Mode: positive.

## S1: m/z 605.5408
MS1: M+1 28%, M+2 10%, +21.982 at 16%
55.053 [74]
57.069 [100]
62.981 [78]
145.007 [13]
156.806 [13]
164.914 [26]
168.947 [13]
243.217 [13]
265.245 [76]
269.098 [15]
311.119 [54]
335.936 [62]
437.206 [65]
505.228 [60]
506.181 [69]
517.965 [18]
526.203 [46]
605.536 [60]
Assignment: Small ions: 57.069 C4H9+, 55.053 C4H7+. RT 12.8 min. Energy setting: 20.

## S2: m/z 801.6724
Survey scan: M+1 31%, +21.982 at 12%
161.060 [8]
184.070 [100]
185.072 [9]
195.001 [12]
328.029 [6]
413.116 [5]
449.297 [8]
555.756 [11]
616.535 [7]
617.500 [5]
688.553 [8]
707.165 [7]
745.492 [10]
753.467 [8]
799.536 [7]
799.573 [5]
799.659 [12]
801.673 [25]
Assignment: Tentatively the lipid SM 41:2;O2 (C46H91N2O6P, [M+H]+). What was isolated is the M+2 isotope of that ion. RT 12.8 min. Energy setting: 20.

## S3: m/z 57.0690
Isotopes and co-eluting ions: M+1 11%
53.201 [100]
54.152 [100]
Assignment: The ion is C4H9+. Possibly formed in the source. Much of the strong signal is not assigned to this ion. RT 12.6 min. Energy setting: 20.

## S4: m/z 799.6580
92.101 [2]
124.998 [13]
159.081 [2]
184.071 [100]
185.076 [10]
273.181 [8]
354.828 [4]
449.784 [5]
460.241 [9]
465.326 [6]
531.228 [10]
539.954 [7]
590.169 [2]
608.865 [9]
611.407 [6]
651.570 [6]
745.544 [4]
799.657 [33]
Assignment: Probably SM 41:2;O2, C46H91N2O6P, as [M+H]+. The spectrum may be mixed. RT 12.7 min. Energy setting: 20.
Annotated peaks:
- 184.071 = C5H15NO4P+
- 799.657 = C46H92N2O6P+ (precursor)

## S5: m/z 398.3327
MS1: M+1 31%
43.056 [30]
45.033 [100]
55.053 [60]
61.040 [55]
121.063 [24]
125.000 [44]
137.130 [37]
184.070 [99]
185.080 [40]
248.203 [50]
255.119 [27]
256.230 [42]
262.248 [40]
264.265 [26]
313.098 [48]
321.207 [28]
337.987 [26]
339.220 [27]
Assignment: Small ions: 55.053 C4H7+, 45.033 C2H5O+, 43.056 C3H7+. RT 12.5 min. Energy setting: 20.

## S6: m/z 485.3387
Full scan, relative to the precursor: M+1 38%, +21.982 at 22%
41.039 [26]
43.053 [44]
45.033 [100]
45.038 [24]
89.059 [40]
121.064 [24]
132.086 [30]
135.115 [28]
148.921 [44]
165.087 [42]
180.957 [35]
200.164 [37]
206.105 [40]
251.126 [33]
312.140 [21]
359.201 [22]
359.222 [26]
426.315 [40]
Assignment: Small ions: 89.059 C4H9O2+, 45.033 C2H5O+, 43.053 C3H7+, 41.039 C3H5+. Commonly read as 89.059 (polyethylene glycol unit), though other structures fit. RT 12.8 min. Energy setting: 20.

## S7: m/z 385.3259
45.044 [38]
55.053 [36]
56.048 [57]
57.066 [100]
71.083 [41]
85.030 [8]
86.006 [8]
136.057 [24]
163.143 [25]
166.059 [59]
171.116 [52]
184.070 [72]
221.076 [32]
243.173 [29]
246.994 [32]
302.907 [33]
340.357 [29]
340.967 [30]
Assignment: Small ions: 71.083 C5H11+, 56.048 C3H6N+, 55.053 C4H7+. The spectrum may be mixed. RT 12.7 min. Energy setting: 20.

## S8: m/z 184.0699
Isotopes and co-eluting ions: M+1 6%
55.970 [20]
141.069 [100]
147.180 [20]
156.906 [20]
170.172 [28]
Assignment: Tentative composition C5H15NO4P+. Possibly formed in the source. RT 12.7 min. Energy setting: 20.

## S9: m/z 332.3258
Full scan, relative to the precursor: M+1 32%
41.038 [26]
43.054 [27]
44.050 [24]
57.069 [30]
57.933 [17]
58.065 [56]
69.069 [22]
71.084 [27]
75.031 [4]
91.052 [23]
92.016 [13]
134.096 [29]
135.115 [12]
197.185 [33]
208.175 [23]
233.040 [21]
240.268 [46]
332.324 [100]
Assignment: Small ions: 71.084 C5H11+, 69.069 C5H9+, 58.065 C3H8N+, 57.069 C4H9+, 44.050 C2H6N+, 43.054 C3H7+, 41.038 C3H5+. RT 12.6 min. Energy setting: 20.

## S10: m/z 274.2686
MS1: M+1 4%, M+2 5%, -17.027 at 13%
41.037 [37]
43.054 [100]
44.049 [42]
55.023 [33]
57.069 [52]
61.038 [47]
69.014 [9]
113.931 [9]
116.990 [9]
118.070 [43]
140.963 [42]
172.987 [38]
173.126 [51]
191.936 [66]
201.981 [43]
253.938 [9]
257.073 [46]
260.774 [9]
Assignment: Small ions: 57.069 C4H9+, 44.049 C2H6N+, 43.054 C3H7+, 41.037 C3H5+. RT 12.7 min. Energy setting: 20.

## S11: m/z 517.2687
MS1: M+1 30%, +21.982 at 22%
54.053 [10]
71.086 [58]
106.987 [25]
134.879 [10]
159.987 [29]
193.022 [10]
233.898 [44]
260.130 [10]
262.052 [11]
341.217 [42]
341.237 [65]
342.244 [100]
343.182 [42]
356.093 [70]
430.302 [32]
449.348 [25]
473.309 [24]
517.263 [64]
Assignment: Mass differences fit C6H8O6 to 341.237. Small ions: 71.086 C5H11+. RT 12.5 min. Energy setting: 20.

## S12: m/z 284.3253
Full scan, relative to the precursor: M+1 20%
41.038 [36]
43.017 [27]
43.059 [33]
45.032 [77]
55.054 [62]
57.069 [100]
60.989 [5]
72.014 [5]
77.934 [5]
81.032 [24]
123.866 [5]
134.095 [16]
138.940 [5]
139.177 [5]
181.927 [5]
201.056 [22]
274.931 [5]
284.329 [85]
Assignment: Small ions: 57.069 C4H9+, 55.054 C4H7+, 45.032 C2H5O+, 43.017 C2H3O+, 41.038 C3H5+. RT 12.6 min. Energy setting: 20.

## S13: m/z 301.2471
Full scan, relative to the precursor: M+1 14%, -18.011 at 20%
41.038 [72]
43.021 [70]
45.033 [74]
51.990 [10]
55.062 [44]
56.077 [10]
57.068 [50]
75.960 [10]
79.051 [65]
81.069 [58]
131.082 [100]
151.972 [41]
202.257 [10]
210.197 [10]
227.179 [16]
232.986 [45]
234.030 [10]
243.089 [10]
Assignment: Tentative composition C21H33O+. This scan alone may not settle the call. Much of the strong signal is not assigned to this ion. RT 12.6 min. Energy setting: 20.

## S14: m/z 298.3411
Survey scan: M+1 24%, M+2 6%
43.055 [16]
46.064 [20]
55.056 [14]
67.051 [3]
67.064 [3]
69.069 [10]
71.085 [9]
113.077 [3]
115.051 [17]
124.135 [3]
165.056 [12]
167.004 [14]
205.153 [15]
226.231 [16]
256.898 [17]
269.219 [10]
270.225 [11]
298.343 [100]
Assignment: Small ions: 71.085 C5H11+, 69.069 C5H9+, 46.064 C2H8N+, 43.055 C3H7+. RT 12.8 min. Energy setting: 20.

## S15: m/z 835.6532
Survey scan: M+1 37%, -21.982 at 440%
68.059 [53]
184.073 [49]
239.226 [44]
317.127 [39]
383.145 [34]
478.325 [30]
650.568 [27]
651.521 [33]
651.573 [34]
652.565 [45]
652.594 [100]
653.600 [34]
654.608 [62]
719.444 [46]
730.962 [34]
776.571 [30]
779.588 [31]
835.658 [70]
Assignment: Tentatively the lipid SM 42:2;O2 (C47H93N2O6P, [M+Na]+). Another ion of the same compound would help confirm this. RT 12.7 min. Energy setting: 20.

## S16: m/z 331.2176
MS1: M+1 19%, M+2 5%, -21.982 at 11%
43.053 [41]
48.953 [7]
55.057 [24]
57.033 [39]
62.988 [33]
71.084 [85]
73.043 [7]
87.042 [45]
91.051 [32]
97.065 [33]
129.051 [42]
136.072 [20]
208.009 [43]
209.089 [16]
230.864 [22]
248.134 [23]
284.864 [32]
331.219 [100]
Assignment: Small ions: 87.042 C4H7O2+, 71.084 C5H11+, 57.033 C3H5O+, 43.053 C3H7+. RT 12.7 min. Energy setting: 20.

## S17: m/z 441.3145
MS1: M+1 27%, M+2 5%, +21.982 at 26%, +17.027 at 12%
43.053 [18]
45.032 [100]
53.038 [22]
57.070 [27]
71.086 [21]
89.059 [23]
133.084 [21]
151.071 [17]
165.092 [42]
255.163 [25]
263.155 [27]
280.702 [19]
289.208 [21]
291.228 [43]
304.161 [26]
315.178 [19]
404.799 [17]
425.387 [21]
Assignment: Small ions: 89.059 C4H9O2+, 71.086 C5H11+, 57.070 C4H9+, 45.032 C2H5O+, 43.053 C3H7+. Commonly read as 89.059 (polyethylene glycol unit), though other structures fit. RT 12.7 min. Energy setting: 20.

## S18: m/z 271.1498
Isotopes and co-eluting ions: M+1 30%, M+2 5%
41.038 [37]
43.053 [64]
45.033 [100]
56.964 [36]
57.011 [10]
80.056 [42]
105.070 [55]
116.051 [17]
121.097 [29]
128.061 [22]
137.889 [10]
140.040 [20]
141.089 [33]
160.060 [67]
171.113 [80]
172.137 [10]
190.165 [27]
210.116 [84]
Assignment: Small ions: 45.033 C2H5O+, 43.053 C3H7+, 41.038 C3H5+. RT 12.6 min. Energy setting: 20.

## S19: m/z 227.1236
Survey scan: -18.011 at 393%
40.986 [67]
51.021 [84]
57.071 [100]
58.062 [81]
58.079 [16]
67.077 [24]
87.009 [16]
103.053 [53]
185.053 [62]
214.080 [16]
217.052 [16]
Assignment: Tentative composition C12H19O4+. Possibly formed in the source. RT 12.6 min. Energy setting: 20.
Annotated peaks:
- 51.021 = C4H3+ loss of C8H16O4
- 57.071 = C4H9+ loss of C8H10O4
- 87.009 = C3H3O3+ loss of C9H16O
- 103.053 = C8H7+ loss of C4H12O4

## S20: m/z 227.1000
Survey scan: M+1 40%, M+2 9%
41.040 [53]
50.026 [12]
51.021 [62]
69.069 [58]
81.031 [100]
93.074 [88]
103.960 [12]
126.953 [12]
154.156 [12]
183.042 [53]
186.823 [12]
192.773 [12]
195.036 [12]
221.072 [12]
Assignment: Small ions: 69.069 C5H9+, 41.040 C3H5+. RT 12.8 min. Energy setting: 20.

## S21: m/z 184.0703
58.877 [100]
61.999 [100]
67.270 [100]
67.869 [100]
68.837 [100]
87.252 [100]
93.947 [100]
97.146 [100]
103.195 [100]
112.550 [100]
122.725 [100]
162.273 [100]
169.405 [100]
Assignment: Tentative composition C5H15NO4P+. Possibly formed in the source. Much of the strong signal is not assigned to this ion. RT 12.8 min. Energy setting: 20.

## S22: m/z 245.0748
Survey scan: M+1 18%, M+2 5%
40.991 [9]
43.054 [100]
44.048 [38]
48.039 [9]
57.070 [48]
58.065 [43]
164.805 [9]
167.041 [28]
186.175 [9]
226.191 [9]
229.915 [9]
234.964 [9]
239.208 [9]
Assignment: Formula candidates: C9H13N2O6+ (score 0.55, explains 60%); C13H13N2OS+ (score 0.31, explains 60%). The first would be C9H12N2O6 as [M+H]+. If C9H13N2O6+: peaks explained: 58.065 C3H8N+, 57.070 C4H9+, 44.048 C2H6N+, 43.054 C3H7+. RT 12.6 min. Energy setting: 20.

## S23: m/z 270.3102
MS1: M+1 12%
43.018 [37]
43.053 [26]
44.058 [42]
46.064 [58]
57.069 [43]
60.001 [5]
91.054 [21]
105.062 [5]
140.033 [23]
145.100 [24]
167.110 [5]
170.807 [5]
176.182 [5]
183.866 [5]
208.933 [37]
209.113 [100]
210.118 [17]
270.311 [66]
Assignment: Small ions: 57.069 C4H9+, 46.064 C2H8N+, 43.053 C3H7+, 43.018 C2H3O+. RT 12.6 min. Energy setting: 20.

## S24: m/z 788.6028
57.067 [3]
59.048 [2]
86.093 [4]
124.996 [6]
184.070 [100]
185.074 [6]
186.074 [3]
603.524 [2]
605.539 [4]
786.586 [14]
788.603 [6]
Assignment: The ion is C44H85NO8P+. Likely class: Glycerophospholipids. What was isolated is the M+2 isotope of that ion. The spectrum may be mixed. RT 12.7 min. Energy setting: 20.

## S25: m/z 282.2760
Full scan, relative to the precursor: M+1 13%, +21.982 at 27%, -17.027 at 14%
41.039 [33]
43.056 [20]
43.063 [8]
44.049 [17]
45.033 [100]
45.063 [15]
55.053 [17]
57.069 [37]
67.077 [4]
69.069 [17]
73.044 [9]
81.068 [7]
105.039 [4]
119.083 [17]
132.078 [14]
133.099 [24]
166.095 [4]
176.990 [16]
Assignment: Tentative composition C18H36NO+. This spectrum alone may not be enough to confirm it. RT 12.7 min. Energy setting: 20.
Annotated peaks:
- 41.039 = C3H5+
- 44.049 = C2H6N+
- 45.033 = C2H5O+
- 55.053 = C4H7+
- 57.069 = C4H9+
- 69.069 = C5H9+
- 81.068 = C6H9+

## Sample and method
Species: Homo sapiens
Mass spectrometer: Bruker TIMS tof MS
Preparation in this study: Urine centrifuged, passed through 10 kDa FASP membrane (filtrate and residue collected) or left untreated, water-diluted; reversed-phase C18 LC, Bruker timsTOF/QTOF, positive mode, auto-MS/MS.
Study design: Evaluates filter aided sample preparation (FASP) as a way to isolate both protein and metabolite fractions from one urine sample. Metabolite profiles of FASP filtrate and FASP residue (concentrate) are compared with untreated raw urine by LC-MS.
Extract: untreated raw urine
Material: urine
Run details: factor: Metabolite peak Area; chromatography: Reversed phase; Bruker Intensity Solo 1.8 C18-2 (2.1 × 100 mm 1.8 μm 90 Å)
Title: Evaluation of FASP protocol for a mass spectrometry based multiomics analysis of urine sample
